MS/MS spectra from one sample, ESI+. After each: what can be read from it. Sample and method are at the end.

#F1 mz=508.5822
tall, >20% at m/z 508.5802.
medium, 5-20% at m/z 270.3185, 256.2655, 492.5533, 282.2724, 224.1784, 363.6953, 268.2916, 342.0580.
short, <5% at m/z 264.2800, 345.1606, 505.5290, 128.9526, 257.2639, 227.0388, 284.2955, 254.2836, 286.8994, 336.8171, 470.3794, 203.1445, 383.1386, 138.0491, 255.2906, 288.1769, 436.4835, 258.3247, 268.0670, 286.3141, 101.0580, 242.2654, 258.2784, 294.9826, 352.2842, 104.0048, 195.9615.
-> Tentative composition C35H74N+. A better scan would help confirm this. Observed at 677 s.

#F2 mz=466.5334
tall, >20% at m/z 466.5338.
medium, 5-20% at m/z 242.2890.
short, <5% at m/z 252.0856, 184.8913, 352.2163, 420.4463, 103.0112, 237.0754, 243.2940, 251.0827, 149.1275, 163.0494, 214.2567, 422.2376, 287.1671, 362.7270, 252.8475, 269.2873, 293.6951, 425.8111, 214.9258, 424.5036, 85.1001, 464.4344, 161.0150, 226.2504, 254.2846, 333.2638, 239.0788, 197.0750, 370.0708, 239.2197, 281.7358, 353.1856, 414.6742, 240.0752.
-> Tentative composition C32H68N+. A better scan would help confirm this. Observed at 693 s.

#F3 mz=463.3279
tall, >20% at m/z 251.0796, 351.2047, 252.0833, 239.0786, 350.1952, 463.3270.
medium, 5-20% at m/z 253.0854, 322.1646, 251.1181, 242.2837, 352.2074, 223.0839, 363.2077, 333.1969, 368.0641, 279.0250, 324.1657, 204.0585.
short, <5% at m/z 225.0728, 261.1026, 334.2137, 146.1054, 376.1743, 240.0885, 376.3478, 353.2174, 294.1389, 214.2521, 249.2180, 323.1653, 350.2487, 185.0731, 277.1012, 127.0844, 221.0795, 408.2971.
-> Tentatively 1,4-bis(octylamino)anthracene-9,10-dione, CCCCCCCCNc1ccc(NCCCCCCCC)c2c1C(=O)c1ccccc1C2=O or a related isomer (C30H42N2O2, [M+H]+). Class: Anthracenes. Observed at 672 s.
Structure candidates for C30H42N2O2 [M+H]+, most likely first: 1,4-bis(2-ethylhexylamino)anthracene-9,10-dione, CCCCC(CC)CNc1ccc(NCC(CC)CCCC)c2c1C(=O)c1ccccc1C2=O, p=0.30; 1,4-bis(octylamino)anthracene-9,10-dione, CCCCCCCCNc1ccc(NCCCCCCCC)c2c1C(=O)c1ccccc1C2=O, p=0.15; none of these, p=0.55

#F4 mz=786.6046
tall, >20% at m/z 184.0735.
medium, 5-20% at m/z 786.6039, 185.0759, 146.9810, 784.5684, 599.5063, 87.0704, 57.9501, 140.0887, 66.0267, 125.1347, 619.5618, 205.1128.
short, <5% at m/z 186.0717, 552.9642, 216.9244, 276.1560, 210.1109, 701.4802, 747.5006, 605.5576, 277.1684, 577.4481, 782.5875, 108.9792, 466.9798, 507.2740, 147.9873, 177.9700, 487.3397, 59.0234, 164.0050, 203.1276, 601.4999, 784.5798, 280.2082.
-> Assigned ions: 619.5618 C40H75O4+, 605.5576 C36H78O4P+, 487.3397 C23H52O8P+, 210.1109 C11H16NO3+. Tentative composition C44H85NO8P+. Class: Glycerophospholipids. Observed at 683 s.

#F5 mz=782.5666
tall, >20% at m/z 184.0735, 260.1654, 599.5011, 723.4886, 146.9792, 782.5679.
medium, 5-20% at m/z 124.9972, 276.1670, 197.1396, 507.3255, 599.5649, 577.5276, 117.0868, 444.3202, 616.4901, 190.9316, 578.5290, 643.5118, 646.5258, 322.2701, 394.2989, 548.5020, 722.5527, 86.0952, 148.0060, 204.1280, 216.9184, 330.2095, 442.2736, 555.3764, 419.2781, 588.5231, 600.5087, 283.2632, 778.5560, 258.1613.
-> Losses from the precursor: C3H9N to 723.4886. Main product ions: 723.4886 C41H72O8P+, 599.5011 C39H67O4+, 444.3202 C24H47NO4P+, 260.1654 C16H22NO2+. Likely formula C44H80NO8P ([M+H]+, ion C44H81NO8P+). Class: Glycerophospholipids. Observed at 666 s.

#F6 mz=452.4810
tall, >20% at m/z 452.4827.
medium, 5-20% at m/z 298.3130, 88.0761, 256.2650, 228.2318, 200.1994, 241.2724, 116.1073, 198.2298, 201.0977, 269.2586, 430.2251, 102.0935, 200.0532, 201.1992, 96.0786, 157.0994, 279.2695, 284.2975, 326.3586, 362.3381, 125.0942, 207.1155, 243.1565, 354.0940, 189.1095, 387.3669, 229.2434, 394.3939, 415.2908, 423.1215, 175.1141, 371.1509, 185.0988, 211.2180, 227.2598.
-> Tentative composition C30H62NO+. A better scan would help confirm this. Observed at 654 s.

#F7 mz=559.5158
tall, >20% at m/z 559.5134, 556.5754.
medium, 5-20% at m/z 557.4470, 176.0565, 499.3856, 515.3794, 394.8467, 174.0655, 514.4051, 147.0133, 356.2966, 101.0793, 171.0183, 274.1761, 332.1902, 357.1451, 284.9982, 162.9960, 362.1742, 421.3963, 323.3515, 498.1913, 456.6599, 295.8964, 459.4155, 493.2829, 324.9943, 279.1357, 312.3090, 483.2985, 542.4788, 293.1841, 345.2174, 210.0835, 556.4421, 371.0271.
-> Tentative composition C34H68N2NaO2+. This ion alone may not settle the call. Observed at 687 s.

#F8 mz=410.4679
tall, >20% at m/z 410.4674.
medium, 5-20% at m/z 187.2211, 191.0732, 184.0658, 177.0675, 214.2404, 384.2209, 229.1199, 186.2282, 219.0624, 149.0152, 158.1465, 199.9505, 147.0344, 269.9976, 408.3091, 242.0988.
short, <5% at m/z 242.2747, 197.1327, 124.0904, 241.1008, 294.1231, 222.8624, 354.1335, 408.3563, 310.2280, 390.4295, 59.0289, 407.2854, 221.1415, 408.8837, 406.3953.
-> Tentative composition C28H60N+. A better scan would help confirm this. Observed at 639 s.

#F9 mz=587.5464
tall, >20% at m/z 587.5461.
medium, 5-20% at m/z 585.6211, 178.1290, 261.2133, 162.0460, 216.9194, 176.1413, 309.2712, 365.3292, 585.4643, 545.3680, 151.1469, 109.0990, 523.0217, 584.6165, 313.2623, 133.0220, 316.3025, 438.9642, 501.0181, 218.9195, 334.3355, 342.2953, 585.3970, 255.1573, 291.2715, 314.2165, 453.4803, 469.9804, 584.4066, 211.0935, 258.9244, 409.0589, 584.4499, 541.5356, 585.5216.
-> Tentative composition C36H72N2NaO2+. This ion alone may not settle the call. Observed at 664 s.

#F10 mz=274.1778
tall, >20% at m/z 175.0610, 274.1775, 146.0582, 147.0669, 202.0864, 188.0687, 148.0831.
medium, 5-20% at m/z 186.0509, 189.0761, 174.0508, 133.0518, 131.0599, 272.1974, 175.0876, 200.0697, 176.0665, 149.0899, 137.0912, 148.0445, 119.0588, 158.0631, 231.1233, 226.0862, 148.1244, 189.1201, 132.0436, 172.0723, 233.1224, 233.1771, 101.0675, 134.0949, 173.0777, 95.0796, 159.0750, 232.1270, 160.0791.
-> Tentative composition C17H24NO2+. A better scan would help confirm this. Observed at 656 s.

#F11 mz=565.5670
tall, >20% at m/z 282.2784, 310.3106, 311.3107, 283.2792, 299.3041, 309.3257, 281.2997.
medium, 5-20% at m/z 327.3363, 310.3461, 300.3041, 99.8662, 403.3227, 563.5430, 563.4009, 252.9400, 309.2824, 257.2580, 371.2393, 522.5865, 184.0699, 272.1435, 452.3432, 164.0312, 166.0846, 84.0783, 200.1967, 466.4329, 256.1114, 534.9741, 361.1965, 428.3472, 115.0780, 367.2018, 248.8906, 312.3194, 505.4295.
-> Fragment formulas: 327.3363 C20H43N2O+, 310.3461 C21H44N+, 310.3106 C20H40NO+, 309.3257 C20H41N2+, 299.3041 C18H39N2O+, 282.2784 C18H36NO+. Tentative composition C36H73N2O2+. Observed at 634 s.

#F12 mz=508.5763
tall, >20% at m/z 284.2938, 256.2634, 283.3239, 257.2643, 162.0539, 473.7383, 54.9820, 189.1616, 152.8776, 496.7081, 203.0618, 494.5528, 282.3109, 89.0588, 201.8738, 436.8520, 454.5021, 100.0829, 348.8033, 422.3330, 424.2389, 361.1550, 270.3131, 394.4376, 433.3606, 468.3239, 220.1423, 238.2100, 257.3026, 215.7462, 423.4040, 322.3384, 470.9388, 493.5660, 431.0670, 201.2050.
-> Tentative composition C35H74N+. A better scan would help confirm this. Observed at 647 s.

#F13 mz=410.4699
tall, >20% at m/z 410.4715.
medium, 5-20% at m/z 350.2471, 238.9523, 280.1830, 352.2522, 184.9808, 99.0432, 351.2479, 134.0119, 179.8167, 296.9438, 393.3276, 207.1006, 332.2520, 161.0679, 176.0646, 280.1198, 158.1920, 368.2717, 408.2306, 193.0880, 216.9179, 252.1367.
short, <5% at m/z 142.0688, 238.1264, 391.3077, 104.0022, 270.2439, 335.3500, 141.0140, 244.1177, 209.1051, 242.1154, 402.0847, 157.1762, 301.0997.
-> Tentative composition C28H60N+. A better scan would help confirm this. Observed at 671 s.

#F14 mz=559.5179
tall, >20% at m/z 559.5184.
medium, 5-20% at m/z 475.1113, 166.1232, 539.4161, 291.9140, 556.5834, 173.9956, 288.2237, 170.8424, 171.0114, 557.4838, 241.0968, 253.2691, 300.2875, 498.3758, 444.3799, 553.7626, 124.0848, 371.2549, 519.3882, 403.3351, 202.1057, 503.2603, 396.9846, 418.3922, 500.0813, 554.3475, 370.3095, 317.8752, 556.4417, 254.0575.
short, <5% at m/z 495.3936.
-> Tentative composition C34H68N2NaO2+. This ion alone may not settle the call. Observed at 667 s.

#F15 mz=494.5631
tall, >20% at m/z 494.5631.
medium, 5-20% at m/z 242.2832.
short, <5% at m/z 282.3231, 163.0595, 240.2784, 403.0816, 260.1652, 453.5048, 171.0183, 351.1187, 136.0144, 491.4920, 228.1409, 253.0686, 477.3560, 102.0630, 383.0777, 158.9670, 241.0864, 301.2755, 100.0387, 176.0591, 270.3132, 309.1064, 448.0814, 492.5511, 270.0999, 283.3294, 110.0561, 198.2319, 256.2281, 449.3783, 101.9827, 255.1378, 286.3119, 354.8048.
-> Tentative composition C34H72N+. A better scan would help confirm this. Observed at 692 s.

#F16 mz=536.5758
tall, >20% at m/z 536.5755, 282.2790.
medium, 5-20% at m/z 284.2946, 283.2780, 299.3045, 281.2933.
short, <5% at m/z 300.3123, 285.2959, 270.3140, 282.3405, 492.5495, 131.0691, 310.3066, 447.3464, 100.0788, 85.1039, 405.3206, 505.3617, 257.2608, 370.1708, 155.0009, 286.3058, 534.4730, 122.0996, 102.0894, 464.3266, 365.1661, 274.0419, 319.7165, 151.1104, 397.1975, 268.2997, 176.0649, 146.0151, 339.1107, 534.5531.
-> Tentative composition C36H74NO+. A better scan would help confirm this. Observed at 635 s.
Structure candidates for C36H73NO [M+H]+, most likely first: N-octadecyloctadecan-1-imine oxide, CCCCCCCCCCCCCCCCCC=[N+]([O-])CCCCCCCCCCCCCCCCCC, p=0.19; N-octadecyloctadecanamide, CCCCCCCCCCCCCCCCCCNC(=O)CCCCCCCCCCCCCCCCC, p=0.13; 16-methyl-N-(16-methylheptadecyl)heptadecanamide, CC(C)CCCCCCCCCCCCCCCNC(=O)CCCCCCCCCCCCCCC(C)C, p=0.06; none of these, p=0.62

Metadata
Study organism: Homo sapiens
Mass spectrometer: maXis
Preparation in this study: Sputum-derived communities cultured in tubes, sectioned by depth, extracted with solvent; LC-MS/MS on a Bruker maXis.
Material: sputum culture section
Study: 3D WinCF Tubes
Accession: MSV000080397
